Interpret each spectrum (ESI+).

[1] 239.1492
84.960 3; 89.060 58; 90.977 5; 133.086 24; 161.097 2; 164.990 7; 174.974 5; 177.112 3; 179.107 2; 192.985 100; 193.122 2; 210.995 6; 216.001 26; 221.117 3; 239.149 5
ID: The ion is C10H23O6+. Much of the strong signal is not assigned to this ion. RT = 0.6 min

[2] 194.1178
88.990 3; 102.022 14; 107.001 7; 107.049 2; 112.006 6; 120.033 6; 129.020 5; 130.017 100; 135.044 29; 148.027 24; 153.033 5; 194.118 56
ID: Tentative composition C11H16NO2+. Much of the strong signal is not assigned to this ion. RT = 0.6 min

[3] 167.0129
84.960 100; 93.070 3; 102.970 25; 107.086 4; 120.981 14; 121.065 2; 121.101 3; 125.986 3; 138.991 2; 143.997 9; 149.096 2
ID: Reads as inorganic or metal-containing ion. RT = 0.7 min

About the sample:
Source given for the study: environmental samples
Instrument: Q Exactive
Run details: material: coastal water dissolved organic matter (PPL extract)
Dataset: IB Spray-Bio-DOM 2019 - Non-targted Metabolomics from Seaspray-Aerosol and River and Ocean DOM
